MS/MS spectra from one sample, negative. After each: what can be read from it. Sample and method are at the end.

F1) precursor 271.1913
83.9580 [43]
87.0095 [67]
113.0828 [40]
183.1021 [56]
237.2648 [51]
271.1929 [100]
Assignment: Tentative composition C15H27O4-. The spectrum may be mixed. Observed at 0.6 min. Energy setting: 30.

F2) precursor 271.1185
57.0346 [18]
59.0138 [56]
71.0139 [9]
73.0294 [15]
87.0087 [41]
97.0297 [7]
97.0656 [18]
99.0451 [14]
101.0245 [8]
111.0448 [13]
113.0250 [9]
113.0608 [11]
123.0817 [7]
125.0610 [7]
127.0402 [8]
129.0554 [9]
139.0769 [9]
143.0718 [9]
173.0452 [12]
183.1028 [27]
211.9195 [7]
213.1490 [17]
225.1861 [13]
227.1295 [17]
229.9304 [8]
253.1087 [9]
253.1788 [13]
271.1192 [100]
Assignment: Tentative composition C13H19O6-. Estimated probability 0.87. The spectrum may be mixed. Observed at 0.6 min. Energy setting: 30.
Annotated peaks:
57.0346 C3H5O-
59.0138 C2H3O2-
71.0139 C3H3O2-
73.0294 C3H5O2-
87.0087 C3H3O3-
97.0297 C5H5O2-
97.0656 C6H9O-
99.0451 C5H7O2-
101.0245 C4H5O3-
111.0448 C6H7O2-
113.0250 C5H5O3-
113.0608 C6H9O2-
123.0817 C8H11O-
125.0610 C7H9O2-
127.0402 C6H7O3-
129.0554 C6H9O3-
139.0769 C8H11O2-
143.0718 C7H11O3-
173.0452 C7H9O5-
183.1028 C10H15O3-
227.1295 C12H19O4-
253.1087 C13H17O5-
271.1192 C13H19O6- precursor

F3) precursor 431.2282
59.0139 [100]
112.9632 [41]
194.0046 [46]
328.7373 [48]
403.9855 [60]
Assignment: Tentative composition C21H35O9-. A better scan would help confirm this. Some main peaks are unassigned, so the spectrum may be mixed. The spectrum may be mixed. Observed at 0.6 min. Energy setting: 30.

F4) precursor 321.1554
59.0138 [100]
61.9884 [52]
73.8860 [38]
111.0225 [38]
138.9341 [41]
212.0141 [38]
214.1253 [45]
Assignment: Tentative composition C14H25O8-. A better scan would help confirm this. Some main peaks are unassigned, so the spectrum may be mixed. The spectrum may be mixed. Observed at 0.6 min. Energy setting: 30.

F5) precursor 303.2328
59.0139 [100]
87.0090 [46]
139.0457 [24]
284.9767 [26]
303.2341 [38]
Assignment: Ion formula C20H31O2-; adduct and structure open. A better scan would help confirm this. Estimated probability 0.95. The spectrum may be mixed. Observed at 0.6 min. Energy setting: 30.
Annotated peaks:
59.0139 C2H3O2-
303.2341 C20H31O2- precursor

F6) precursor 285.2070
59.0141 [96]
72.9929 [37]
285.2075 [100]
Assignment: Ion formula C16H29O4-; adduct and structure open. A better scan would help confirm this. Estimated probability 0.94. The spectrum may be mixed. Observed at 0.6 min. Energy setting: 30.
Annotated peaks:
59.0141 C2H3O2-
72.9929 C2HO3-
285.2075 C16H29O4- precursor

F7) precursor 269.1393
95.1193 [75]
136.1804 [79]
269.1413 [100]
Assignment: Ion formula C14H21O5-; adduct and structure open. A better scan would help confirm this. The spectrum may be mixed. Observed at 0.6 min. Energy setting: 30.

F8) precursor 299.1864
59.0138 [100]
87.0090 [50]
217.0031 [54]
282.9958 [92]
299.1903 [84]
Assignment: Tentative composition C16H27O5-. A better scan would help confirm this. Estimated probability 0.73. The spectrum may be mixed. Observed at 0.6 min. Energy setting: 30.
Annotated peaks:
59.0138 C2H3O2-
87.0090 C3H3O3-

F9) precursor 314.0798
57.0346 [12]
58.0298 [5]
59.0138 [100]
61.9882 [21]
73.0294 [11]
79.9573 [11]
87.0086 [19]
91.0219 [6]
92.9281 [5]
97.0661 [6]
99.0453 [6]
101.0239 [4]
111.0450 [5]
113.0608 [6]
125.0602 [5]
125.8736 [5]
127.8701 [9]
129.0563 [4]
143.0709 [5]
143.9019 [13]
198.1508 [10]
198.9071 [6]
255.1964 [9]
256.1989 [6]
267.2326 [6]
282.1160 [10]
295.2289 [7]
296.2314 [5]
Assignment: Tentative composition C14H17ClNO5-. Another ion of the same compound would help confirm this. Estimated probability 0.85. Observed at 0.6 min. Energy setting: 30.
Annotated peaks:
57.0346 C3H5O-
58.0298 C2H4NO-
59.0138 C2H3O2-
73.0294 C3H5O2-
87.0086 C3H3O3-
97.0661 C6H9O-
99.0453 C5H7O2-
101.0239 C4H5O3-
111.0450 C6H7O2-
113.0608 C6H9O2-
125.0602 C7H9O2-
129.0563 C6H9O3-
143.0709 C7H11O3-

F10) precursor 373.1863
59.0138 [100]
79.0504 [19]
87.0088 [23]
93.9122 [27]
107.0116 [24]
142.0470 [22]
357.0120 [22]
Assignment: Tentative composition C18H29O8-. Estimated probability 0.61. The spectrum may be mixed. Observed at 0.6 min. Energy setting: 30.
Annotated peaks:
59.0138 C2H3O2-
87.0088 C3H3O3-

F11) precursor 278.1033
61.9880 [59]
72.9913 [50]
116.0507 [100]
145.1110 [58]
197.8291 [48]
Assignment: Tentative composition C14H16NO5-. A better scan would help confirm this. Estimated probability 0.89. Observed at 0.6 min. Energy setting: 30.
Annotated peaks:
116.0507 C8H6N-

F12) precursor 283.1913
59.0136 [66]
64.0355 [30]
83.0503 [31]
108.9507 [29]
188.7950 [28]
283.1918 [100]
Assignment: Likely formula C16H28O4 ([M-H]-, ion C16H27O4-). Estimated probability 0.73. The spectrum may be mixed. Observed at 0.6 min. Energy setting: 30.
Annotated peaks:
59.0136 C2H3O2-
83.0503 C5H7O-
283.1918 C16H27O4- precursor

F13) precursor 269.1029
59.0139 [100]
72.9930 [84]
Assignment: Tentative composition C13H17O6-. Estimated probability 0.62. The spectrum may be mixed. Observed at 0.6 min. Energy setting: 30.
Annotated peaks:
59.0139 C2H3O2-
72.9930 C2HO3-

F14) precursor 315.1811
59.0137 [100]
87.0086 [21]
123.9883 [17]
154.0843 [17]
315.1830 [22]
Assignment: Tentative composition C16H27O6-. Estimated probability 0.89. The spectrum may be mixed. Observed at 0.6 min. Energy setting: 30.
Annotated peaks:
59.0137 C2H3O2-
87.0086 C3H3O3-
315.1830 C16H27O6- precursor

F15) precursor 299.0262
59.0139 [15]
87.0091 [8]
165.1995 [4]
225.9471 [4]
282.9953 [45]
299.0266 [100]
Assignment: Ranked ion formulas (unconfirmed): C9H7N4O8- (77% of fragment height). The spectrum may be mixed. Observed at 0.6 min. Energy setting: 30.

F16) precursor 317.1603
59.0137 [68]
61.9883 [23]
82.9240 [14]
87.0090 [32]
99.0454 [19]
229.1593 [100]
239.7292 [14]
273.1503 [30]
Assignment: Ion formula C15H25O7-; adduct and structure open. A better scan would help confirm this. Some main peaks are unassigned, so the spectrum may be mixed. The spectrum may be mixed. Observed at 0.6 min. Energy setting: 30.

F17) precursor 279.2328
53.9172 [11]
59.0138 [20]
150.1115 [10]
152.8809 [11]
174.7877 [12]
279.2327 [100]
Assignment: Ion formula C18H31O2-; adduct and structure open. A better scan would help confirm this. The spectrum may be mixed. Observed at 0.6 min. Energy setting: 30.

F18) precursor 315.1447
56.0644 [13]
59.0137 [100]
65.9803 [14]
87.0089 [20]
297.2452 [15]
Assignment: Tentative composition C15H23O7-. Estimated probability 0.64. The spectrum may be mixed. Observed at 0.6 min. Energy setting: 30.
Annotated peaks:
59.0137 C2H3O2-
87.0089 C3H3O3-

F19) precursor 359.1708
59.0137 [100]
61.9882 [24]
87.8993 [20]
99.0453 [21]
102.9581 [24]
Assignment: Tentative composition C17H27O8-. Estimated probability 0.85. The spectrum may be mixed. Observed at 0.6 min. Energy setting: 30.
Annotated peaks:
59.0137 C2H3O2-
99.0453 C5H7O2-

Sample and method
Acquired on: Thermo Orbitrap ID-X Tribrid
Run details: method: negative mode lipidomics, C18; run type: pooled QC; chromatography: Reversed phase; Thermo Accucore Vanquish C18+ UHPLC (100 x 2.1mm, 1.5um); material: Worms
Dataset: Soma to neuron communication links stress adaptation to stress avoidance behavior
